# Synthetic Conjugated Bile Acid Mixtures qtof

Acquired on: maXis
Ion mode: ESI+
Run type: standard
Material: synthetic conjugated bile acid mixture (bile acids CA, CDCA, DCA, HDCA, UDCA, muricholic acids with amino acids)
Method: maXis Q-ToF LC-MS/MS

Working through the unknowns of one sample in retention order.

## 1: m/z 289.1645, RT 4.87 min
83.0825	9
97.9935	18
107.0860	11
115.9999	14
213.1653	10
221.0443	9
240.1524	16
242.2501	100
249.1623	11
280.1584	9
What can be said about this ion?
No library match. Formula: undetermined. Small ions: 107.0860 C8H11+.

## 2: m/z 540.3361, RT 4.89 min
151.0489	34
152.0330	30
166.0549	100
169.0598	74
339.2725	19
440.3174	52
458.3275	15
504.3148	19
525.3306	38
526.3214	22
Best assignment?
Likely formula C29H49NO6S ([M+H]+, ion C29H50NO6S+). Class: Steroids and steroid derivatives. Estimated probability 0.88.
Annotated peaks: m/z 166.0549 C5H12NO3S+; m/z 440.3174 C28H42NO3+; m/z 458.3275 C28H44NO4+; m/z 504.3148 C29H46NO4S+; m/z 526.3214 C28H48NO6S+

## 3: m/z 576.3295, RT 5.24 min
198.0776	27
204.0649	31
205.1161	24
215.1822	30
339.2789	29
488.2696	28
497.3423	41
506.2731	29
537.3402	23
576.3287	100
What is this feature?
Composition C33H47NNaO6+; not identified further. This ion alone may not settle the call.

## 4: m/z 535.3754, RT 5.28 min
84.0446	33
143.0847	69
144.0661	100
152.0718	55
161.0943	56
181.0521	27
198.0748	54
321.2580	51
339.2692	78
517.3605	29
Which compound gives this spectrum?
Likely formula C30H50N2O6 ([M+H]+, ion C30H51N2O6+).

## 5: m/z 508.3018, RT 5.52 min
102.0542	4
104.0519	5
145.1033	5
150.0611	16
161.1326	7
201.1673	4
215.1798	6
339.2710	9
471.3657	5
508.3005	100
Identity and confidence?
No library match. Formula: undetermined. Small ions: 161.1326 C12H17+, 102.0542 C4H8NO2+.

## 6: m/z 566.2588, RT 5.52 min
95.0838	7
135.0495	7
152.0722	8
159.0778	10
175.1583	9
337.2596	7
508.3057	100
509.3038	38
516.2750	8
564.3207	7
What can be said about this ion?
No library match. Formula: undetermined. Small ions: 152.0722 C8H10NO2+.

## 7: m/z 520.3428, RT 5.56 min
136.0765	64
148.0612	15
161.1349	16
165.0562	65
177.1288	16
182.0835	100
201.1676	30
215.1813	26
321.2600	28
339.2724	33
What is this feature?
Likely formula C33H49NO6 ([M+H-2H2O]+, ion C33H46NO4+). Class: Steroids and steroid derivatives. Estimated probability 0.92.
Annotated peaks: m/z 136.0765 C8H10NO+; m/z 148.0612 C5H10NO4+; m/z 165.0562 C9H9O3+; m/z 177.1288 C12H17O+; m/z 215.1813 C16H23+; m/z 321.2600 C24H33+
Possible structures for C33H49NO6 [M+H-2H2O]+ (probability): Tyr-HDCA, CC(CCC(=O)NC(Cc1ccc(O)cc1)C(=O)O)C1CCC2C3CC(O)C4CC(O)CCC4(C)C3CCC12C (in silico): 21%; Tyr-CDCA, CC(CCC(=O)NC(Cc1ccc(O)cc1)C(=O)O)C1CCC2C3C(O)CC4CC(O)CCC4(C)C3CCC12C: 6%; other: 73%

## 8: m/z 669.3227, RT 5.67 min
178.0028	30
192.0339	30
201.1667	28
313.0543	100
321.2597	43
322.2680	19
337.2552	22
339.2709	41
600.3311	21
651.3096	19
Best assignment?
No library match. Formula: undetermined.

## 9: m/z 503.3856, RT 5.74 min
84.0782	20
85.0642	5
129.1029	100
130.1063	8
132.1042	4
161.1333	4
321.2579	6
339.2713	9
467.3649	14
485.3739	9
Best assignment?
Likely formula C30H50N2O4 ([M+H]+, ion C30H51N2O4+). Class: Steroids and steroid derivatives. Estimated probability 0.79.
Annotated peaks: m/z 85.0642 C5H9O+; m/z 129.1029 C6H13N2O+; m/z 161.1333 C12H17+; m/z 467.3649 C30H47N2O2+; m/z 485.3739 C30H49N2O3+

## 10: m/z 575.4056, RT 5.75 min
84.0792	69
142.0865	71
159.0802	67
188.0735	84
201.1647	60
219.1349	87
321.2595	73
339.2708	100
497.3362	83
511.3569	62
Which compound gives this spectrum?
Ion formula probably C33H55N2O6+. Estimated probability 0.59.
Annotated peaks: m/z 142.0865 C7H12NO2+; m/z 159.0802 C11H11O+; m/z 201.1647 C15H21+; m/z 219.1349 C9H19N2O4+; m/z 321.2595 C24H33+; m/z 497.3362 C30H45N2O4+; m/z 511.3569 C31H47N2O4+

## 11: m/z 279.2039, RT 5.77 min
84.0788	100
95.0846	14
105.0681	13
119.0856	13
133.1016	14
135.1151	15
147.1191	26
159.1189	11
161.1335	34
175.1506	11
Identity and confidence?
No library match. Formula: undetermined.

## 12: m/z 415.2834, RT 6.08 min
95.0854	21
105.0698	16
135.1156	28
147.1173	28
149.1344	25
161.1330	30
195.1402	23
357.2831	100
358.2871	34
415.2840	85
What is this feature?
Ion formula probably C24H40NaO4+. This scan alone may not settle the call.

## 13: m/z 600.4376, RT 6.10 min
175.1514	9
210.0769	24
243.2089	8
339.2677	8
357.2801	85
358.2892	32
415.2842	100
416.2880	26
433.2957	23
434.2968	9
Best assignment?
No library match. Formula: undetermined.

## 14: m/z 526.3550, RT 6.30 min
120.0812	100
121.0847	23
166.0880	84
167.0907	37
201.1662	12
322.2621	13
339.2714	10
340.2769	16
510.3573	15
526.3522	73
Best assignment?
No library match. Formula: undetermined. Small ions: 120.0812 C8H10N+. Often a marker: 120.0812 (phenylalanine immonium); isomers are possible.

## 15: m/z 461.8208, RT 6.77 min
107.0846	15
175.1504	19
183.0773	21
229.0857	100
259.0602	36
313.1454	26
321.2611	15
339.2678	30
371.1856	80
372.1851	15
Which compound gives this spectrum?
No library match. Formula: undetermined.

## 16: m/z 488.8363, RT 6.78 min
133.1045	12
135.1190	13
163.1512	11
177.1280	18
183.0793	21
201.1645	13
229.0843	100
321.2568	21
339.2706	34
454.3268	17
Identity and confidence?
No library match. Formula: undetermined.

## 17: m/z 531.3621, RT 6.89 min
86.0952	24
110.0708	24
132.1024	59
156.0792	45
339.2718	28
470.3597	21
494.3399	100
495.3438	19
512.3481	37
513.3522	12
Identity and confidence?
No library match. Tentative formulas, best first: C27H51N2O8+ (76% of fragment height).

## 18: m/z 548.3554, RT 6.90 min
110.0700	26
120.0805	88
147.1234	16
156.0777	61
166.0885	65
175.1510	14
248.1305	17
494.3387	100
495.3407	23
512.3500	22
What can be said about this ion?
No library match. Formula: undetermined. Small ions: 147.1234 C5H15N4O+, 120.0805 C8H10N+. Often a marker: 120.0805 (phenylalanine immonium); isomers are possible.

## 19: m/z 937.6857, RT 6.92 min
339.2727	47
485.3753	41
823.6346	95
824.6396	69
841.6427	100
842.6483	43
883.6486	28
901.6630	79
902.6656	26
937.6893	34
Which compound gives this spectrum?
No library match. Formula: undetermined. Mass differences fit 2 H2O to 901.6630.
